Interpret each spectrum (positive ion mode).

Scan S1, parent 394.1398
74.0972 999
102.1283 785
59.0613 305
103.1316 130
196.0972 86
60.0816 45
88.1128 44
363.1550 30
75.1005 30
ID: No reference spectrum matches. Formula candidates: C21H20N3O5+ (85% of fragment height); C19H19F3N3O3+ (85% of fragment height). The first would be C21H19N3O5 as [M+H]+. Under C21H20N3O5+: fragment formulas: 196.0972 C10H14NO3+, 60.0816 C3H10N+, 59.0613 C2H7N2+. Elutes at 1.7 min.

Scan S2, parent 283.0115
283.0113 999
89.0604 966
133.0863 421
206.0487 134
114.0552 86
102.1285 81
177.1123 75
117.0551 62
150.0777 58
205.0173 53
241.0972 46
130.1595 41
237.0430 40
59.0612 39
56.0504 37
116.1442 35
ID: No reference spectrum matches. Formula: undetermined. By mass alone: 117.0551 C5H9O3+, 89.0604 C4H9O2+. Elutes at 1.7 min.

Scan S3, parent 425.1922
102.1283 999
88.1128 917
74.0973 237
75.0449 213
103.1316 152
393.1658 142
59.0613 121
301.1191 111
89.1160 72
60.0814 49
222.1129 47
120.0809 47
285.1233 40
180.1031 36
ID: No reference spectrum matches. Formula candidates: C19H26N6NaO4+ (88% of fragment height); C20H29N2O8+ (85% of fragment height). Precursor loses CH4O to 393.1658. By mass alone: 102.1283 C6H16N+, 88.1128 C5H14N+, 75.0449 C3H7O2+, 74.0973 C4H12N+, 59.0613 C2H7N2+. Elutes at 1.7 min.

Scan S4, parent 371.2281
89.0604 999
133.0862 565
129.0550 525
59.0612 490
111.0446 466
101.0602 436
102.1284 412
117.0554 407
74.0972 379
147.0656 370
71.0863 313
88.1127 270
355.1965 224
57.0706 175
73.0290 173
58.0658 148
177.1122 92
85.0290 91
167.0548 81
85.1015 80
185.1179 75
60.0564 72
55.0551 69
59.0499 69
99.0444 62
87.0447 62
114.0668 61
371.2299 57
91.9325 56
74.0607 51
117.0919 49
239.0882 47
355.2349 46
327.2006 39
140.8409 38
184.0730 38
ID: Likely Octaethylene glycol, OCCOCCOCCOCCOCCOCCOCCOCCO (C16H34O9, [M+H]+). A better scan would help confirm this. (p = 0.72). Elutes at 1.7 min.
Chance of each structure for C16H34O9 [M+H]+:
  Octaethylene glycol, OCCOCCOCCOCCOCCOCCOCCOCCO: 0.72
  not listed: 0.28
Peaks:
  m/z 55.0551 C4H7+
  m/z 57.0706 C4H9+
  m/z 59.0499 C3H7O+
  m/z 71.0863 C5H11+
  m/z 73.0290 C3H5O2+
  m/z 85.0290 C4H5O2+
  m/z 85.1015 C6H13+
  m/z 87.0447 C4H7O2+
  m/z 89.0604 C4H9O2+
  m/z 99.0444 C5H7O2+
  m/z 101.0602 C5H9O2+
  m/z 111.0446 C6H7O2+
  m/z 117.0554 C5H9O3+
  m/z 117.0919 C6H13O2+
  m/z 129.0550 C6H9O3+
  m/z 133.0862 C6H13O3+
  m/z 147.0656 C6H11O4+
  m/z 167.0548 C5H11O6+
  m/z 177.1122 C8H17O4+
  m/z 185.1179 C10H17O3+
  m/z 355.1965 C15H31O9+ (CH4 lost)
  m/z 371.2299 C16H35O9+ (precursor)

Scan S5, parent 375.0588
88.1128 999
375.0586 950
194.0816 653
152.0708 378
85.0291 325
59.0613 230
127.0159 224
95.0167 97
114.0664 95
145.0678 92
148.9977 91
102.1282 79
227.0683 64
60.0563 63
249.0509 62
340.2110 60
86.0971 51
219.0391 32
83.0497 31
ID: C9H22NaO10P2+; most likely C9H22O10P2 as [M+Na]+. No structure assigned. Elutes at 1.7 min.

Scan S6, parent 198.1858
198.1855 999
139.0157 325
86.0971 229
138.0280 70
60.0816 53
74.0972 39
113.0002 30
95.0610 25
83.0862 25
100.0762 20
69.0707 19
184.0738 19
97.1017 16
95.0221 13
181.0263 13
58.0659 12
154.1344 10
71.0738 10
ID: Tentative composition C12H24NO+. The call may need more than this one scan. Elutes at 1.7 min.

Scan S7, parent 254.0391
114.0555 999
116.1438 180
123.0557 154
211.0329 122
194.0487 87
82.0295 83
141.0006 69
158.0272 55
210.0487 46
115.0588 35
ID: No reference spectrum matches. Formula candidates: C8H11F2NO4P+ (57% of fragment height). Elutes at 1.7 min.

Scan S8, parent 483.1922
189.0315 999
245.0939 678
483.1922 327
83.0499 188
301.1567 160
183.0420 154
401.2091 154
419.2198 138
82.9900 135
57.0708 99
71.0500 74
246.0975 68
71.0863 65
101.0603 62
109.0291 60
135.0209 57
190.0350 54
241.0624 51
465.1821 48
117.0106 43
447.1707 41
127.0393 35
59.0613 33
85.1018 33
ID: Reads as metal adduct ion. (p = 0.58). Elutes at 1.8 min.

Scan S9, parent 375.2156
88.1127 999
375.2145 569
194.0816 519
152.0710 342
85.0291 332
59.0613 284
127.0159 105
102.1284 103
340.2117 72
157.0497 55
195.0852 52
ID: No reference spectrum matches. Formula: undetermined. By mass alone: 102.1284 C6H16N+, 88.1127 C5H14N+, 85.0291 C4H5O2+, 59.0613 C2H7N2+. Elutes at 1.8 min.

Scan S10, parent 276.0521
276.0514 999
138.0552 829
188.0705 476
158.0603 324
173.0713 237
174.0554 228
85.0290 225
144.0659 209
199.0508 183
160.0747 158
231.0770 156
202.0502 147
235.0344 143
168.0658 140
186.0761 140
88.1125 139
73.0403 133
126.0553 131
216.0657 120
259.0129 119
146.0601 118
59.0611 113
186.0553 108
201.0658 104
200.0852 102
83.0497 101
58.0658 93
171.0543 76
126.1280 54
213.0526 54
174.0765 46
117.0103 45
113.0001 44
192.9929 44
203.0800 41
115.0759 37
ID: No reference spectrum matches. Formula: undetermined. By mass alone: 144.0659 C6H10NO3+, 85.0290 C4H5O2+, 73.0403 C2H5N2O+, 59.0611 C2H7N2+, 58.0658 C3H8N+. Elutes at 1.8 min.

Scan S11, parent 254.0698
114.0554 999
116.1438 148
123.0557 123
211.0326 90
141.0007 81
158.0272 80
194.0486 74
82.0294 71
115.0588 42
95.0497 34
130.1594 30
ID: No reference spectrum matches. Formula: undetermined. By mass alone: 114.0554 C5H8NO2+, 82.0294 C4H4NO+. Elutes at 1.8 min.

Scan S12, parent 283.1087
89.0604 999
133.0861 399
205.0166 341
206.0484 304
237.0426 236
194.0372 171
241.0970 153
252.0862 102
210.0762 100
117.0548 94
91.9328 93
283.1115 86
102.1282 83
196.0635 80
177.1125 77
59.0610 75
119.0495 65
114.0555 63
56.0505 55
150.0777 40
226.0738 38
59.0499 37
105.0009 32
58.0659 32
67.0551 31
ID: Tentative composition C16H15N2O3+. (p = 0.74). Elutes at 1.8 min.
Peaks:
  m/z 56.0505 C3H6N+
  m/z 59.0610 C2H7N2+
  m/z 114.0555 C5H8NO2+
  m/z 117.0548 C5H9O3+
  m/z 119.0495 C8H7O+
  m/z 241.0970 C14H13N2O2+ (C2H2O lost)
  m/z 283.1115 C16H15N2O3+ (precursor)

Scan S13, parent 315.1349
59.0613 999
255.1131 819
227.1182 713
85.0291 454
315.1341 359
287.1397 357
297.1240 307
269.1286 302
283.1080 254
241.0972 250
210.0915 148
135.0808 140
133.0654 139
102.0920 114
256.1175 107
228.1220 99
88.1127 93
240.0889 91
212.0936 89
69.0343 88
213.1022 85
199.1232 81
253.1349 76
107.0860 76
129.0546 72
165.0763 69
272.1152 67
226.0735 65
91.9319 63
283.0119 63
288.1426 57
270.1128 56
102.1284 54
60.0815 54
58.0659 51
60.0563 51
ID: C17H19N2O4+; most likely C17H18N2O4 as [M+H]+. No structure assigned. (p = 0.79). Elutes at 1.8 min.
Peaks:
  m/z 58.0659 C3H8N+
  m/z 59.0613 C2H7N2+
  m/z 60.0815 C3H10N+
  m/z 69.0343 C4H5O+
  m/z 85.0291 C4H5O2+
  m/z 102.0920 C5H12NO+
  m/z 107.0860 C8H11+
  m/z 129.0546 C6H9O3+
  m/z 133.0654 C9H9O+
  m/z 135.0808 C9H11O+
  m/z 199.1232 C13H15N2+
  m/z 210.0915 C14H12NO+
  m/z 212.0936 C10H14NO4+
  m/z 213.1022 C13H13N2O+
  m/z 227.1182 C14H15N2O+ (C3H4O3 lost)
  m/z 241.0972 C14H13N2O2+ (C3H6O2 lost)
  m/z 253.1349 C16H17N2O+ (CH2O3 lost)
  m/z 255.1131 C15H15N2O2+ (C2H4O2 lost)
  m/z 269.1286 C16H17N2O2+ (CH2O2 lost)
  m/z 270.1128 C16H16NO3+ (CH3NO lost)
  m/z 283.1080 C16H15N2O3+ (CH4O lost)
  m/z 287.1397 C16H19N2O3+ (CO lost)
  m/z 297.1240 C17H17N2O3+ (H2O lost)
  m/z 315.1341 C17H19N2O4+ (precursor)

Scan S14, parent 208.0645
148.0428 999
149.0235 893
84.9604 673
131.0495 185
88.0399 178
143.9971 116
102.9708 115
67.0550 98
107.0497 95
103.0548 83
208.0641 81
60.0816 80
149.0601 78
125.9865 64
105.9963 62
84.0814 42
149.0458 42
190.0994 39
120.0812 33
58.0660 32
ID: C7H14NO4S+; most likely C7H13NO4S as [M+H]+. No structure assigned. Much of the strong signal is not assigned to this ion. Elutes at 1.8 min.

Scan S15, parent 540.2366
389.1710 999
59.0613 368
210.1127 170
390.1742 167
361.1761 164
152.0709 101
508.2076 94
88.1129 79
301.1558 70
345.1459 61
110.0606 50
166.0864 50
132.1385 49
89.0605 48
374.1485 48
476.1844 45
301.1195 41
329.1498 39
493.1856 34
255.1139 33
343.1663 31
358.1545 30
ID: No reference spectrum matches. Formula: undetermined. By mass alone: 88.1129 C5H14N+, 59.0613 C2H7N2+. Elutes at 1.8 min.

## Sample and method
Source: Homo sapiens
Instrument: Q-Exactive
Preparation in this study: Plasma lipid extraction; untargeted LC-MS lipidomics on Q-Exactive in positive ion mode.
Clinical group: normal control
Method: positive mode LC-MS, Q-Exactive
Material: plasma
Project: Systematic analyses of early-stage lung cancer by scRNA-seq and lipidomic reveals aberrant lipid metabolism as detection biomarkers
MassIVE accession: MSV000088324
